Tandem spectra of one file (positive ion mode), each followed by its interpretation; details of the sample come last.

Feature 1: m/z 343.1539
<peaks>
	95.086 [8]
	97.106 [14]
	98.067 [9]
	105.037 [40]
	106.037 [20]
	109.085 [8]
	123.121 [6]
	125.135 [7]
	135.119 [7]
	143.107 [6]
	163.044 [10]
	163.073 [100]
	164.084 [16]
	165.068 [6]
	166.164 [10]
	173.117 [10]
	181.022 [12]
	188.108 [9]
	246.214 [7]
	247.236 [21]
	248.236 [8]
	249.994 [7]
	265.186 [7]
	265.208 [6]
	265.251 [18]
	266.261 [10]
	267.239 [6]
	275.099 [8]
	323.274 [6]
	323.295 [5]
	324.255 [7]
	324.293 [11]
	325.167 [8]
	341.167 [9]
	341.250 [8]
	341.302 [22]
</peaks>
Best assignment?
Best ion formula, uncertain: C20H23O5+. Much of the strong signal is not assigned to this ion. RT 484 s.

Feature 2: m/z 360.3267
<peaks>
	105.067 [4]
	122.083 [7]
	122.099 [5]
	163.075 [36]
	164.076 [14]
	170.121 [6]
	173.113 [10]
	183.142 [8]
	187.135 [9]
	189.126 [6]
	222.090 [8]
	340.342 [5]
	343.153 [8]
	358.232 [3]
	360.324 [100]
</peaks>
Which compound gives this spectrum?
The ion is C24H42NO+. This scan alone may not settle the call. RT 485 s.

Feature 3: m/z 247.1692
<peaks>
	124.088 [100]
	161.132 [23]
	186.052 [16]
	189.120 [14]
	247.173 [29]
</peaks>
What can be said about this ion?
Best ion formula, uncertain: C16H23O2+. Estimated probability 0.72. RT 486 s.
Fragment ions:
m/z 161.132 C12H17+

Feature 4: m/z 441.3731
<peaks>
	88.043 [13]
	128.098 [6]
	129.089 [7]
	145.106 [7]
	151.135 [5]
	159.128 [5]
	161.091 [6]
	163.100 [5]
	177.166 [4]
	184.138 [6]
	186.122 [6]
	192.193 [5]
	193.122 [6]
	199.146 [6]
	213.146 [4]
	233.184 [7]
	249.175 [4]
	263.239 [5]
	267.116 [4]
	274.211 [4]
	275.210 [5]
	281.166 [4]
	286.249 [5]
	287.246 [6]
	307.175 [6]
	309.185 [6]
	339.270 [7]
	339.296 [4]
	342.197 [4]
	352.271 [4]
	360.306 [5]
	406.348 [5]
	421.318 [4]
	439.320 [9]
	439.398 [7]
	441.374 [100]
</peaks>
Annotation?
Best ion formula, uncertain: C30H49O2+. This scan alone may not settle the call. RT 487 s.

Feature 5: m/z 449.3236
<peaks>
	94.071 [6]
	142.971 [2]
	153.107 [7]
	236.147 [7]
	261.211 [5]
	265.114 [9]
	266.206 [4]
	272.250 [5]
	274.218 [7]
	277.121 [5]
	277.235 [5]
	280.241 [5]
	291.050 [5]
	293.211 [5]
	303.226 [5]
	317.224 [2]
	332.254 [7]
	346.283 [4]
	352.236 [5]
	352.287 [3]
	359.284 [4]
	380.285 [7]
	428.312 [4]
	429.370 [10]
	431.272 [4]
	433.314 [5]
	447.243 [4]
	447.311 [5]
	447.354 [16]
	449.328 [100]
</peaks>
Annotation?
Best ion formula, uncertain: C25H46NaO5+. Another ion of the same compound would help confirm this. RT 488 s.

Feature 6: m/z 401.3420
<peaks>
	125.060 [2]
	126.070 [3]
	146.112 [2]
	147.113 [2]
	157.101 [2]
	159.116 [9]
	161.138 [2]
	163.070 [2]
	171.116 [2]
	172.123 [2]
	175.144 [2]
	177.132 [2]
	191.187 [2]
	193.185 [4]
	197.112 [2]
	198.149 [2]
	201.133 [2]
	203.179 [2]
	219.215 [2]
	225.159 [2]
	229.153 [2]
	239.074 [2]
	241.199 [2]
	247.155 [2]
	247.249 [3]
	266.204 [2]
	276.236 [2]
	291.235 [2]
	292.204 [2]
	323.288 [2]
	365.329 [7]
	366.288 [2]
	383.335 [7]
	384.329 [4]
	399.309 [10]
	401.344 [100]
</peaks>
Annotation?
Best ion formula, uncertain: C27H45O2+. RT 489 s.

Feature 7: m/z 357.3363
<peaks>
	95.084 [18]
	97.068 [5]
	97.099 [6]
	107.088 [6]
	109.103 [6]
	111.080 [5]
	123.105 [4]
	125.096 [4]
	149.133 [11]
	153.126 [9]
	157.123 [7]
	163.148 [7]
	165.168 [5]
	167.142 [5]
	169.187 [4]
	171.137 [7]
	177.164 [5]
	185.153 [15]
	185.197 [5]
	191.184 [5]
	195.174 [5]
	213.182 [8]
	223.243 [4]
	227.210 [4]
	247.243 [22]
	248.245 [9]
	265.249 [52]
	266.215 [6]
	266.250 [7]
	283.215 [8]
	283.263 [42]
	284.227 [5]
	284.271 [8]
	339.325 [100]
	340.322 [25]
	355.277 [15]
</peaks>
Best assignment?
[M+H]+ of C22H44O3; a weak lead is 2-methylpropyl 9-hydroxyoctadecanoate, CCCCCCCCCC(O)CCCCCCCC(=O)OCC(C)C or something close to it. Estimated probability 0.51. RT 489 s.
Fragment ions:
m/z 339.325 C22H43O2+
m/z 283.263 C18H35O2+
m/z 223.243 C16H31+
m/z 195.174 C13H23O+
m/z 185.153 C11H21O2+
m/z 177.164 C13H21+
m/z 171.137 C10H19O2+
m/z 167.142 C11H19O+
m/z 163.148 C12H19+
m/z 157.123 C9H17O2+
m/z 153.126 C10H17O+
m/z 149.133 C11H17+
m/z 125.096 C8H13O+
m/z 111.080 C7H11O+

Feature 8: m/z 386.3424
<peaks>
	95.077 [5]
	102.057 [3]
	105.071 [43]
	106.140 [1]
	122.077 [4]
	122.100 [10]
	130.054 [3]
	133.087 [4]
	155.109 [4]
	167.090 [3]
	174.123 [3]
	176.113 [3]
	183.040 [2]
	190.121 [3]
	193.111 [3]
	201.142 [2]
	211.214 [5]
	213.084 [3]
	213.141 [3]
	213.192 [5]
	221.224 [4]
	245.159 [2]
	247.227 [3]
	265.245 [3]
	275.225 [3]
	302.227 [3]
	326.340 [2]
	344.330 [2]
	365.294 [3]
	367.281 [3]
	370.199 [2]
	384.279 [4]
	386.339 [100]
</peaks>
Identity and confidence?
Best ion formula, uncertain: C26H44NO+. Estimated probability 0.74. RT 491 s.
Fragment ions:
m/z 386.339 C26H44NO+ (precursor)
m/z 344.330 C24H42N+
m/z 221.224 C16H29+
m/z 190.121 C12H16NO+
m/z 105.071 C8H9+

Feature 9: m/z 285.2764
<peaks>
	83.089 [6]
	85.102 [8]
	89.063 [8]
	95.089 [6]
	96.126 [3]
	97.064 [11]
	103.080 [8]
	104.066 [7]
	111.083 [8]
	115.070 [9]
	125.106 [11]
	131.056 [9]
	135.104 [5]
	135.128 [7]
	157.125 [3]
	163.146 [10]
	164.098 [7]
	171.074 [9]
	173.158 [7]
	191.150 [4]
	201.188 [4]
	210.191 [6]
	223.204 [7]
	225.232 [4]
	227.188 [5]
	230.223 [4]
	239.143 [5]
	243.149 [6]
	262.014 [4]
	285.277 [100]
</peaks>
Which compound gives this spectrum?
Best ion formula, uncertain: C18H37O2+. This scan alone may not settle the call. RT 491 s.

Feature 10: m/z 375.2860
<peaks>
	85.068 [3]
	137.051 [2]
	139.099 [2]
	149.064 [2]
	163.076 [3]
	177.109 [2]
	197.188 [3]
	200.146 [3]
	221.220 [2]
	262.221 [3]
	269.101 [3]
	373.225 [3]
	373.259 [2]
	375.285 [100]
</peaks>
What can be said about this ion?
Best ion formula, uncertain: C22H40NaO3+. Another ion of the same compound would help confirm this. RT 495 s.

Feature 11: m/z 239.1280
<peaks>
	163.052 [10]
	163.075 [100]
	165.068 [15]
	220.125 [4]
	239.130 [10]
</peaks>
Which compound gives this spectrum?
Likely formula C13H18O4 ([M+H]+, ion C13H19O4+). Likely class: Benzene and substituted derivatives. This scan alone may not settle the call. Estimated probability 0.93. RT 496 s.
Fragment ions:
m/z 239.130 C13H19O4+ (precursor)
m/z 163.075 C10H11O2+
Ranked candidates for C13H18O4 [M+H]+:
1-(2-hydroxypropoxy)propan-2-yl benzoate, CC(O)COCC(C)OC(=O)c1ccccc1: 0.30
3-(3-hydroxypropoxy)propyl benzoate, O=C(OCCCOCCCO)c1ccccc1: 0.11
2-(2-hydroxypropoxy)propyl benzoate, CC(O)COC(C)COC(=O)c1ccccc1: 0.05
1-(1-hydroxypropan-2-yloxy)propan-2-yl benzoate, CC(CO)OCC(C)OC(=O)c1ccccc1: 0.05
2-(1-hydroxypropan-2-yloxy)propyl benzoate, CC(CO)OC(C)COC(=O)c1ccccc1: 0.03
none of these: 0.46

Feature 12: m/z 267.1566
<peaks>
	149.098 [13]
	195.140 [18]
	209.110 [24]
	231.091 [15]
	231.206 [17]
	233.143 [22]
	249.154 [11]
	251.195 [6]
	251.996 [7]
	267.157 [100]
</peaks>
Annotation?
Best ion formula, uncertain: C15H23O4+. This scan alone may not settle the call. RT 499 s.

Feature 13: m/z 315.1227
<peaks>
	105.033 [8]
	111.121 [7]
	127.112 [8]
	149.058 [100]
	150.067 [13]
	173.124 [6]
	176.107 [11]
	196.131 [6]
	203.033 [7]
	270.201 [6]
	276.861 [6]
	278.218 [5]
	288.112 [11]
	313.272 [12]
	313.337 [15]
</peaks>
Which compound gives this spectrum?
Tentatively Diethylene glycol dibenzoate, O=C(OCCOCCOC(=O)c1ccccc1)c1ccccc1 (C18H18O5, [M+H]+). Estimated probability 0.57. RT 503 s.
Fragment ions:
m/z 203.033 C11H7O4+
m/z 149.058 C9H9O2+
m/z 105.033 C7H5O+
Ranked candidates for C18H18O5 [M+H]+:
Diethylene glycol dibenzoate, O=C(OCCOCCOC(=O)c1ccccc1)c1ccccc1: 0.57
none of these: 0.43

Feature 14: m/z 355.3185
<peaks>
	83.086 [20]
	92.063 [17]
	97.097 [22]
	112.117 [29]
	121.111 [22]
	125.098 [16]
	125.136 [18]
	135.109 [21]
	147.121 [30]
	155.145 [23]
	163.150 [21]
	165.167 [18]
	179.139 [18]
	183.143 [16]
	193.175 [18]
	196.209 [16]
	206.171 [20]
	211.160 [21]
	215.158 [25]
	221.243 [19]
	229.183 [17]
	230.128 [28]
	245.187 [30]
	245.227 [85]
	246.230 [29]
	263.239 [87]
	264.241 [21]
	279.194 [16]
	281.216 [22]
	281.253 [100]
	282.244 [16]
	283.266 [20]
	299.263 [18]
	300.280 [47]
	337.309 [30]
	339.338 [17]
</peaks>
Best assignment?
Mass differences fit H2O to 337.309. Low-mass fragments fit 125.098 C8H13O+, 83.086 C6H11+. No formula scored well. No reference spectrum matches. RT 504 s.

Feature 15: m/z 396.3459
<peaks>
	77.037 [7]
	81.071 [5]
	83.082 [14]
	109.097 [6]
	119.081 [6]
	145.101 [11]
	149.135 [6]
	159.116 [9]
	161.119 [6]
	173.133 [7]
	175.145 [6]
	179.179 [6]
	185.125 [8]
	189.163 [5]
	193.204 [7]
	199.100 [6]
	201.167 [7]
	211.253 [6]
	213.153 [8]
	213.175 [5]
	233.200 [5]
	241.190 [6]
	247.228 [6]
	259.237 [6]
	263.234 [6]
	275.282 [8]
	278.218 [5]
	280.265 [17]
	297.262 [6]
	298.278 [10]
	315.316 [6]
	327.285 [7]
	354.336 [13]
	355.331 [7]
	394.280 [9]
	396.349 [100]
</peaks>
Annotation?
Best ion formula, uncertain: C24H46NO3+. RT 504 s.

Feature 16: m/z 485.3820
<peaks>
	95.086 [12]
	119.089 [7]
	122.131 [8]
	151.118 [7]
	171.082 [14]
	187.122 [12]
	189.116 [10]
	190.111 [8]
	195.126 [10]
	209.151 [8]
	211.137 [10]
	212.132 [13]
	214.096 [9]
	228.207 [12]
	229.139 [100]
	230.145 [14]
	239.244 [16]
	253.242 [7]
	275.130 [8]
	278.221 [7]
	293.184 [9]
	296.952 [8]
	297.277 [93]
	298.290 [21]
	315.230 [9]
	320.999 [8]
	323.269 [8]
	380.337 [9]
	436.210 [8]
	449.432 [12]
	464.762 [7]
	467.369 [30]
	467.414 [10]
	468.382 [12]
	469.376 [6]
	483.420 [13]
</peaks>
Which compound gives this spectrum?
Best ion formula, uncertain: C28H53O6+. Much of the strong signal is not assigned to this ion. RT 505 s.

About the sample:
Species: Homo sapiens
Instrument: maXis
Material: skin swab
Method: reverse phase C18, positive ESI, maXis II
Clinical group: deceased
Treatment: decomposition of donor body outdoors
Extract: 80% methanol
Study: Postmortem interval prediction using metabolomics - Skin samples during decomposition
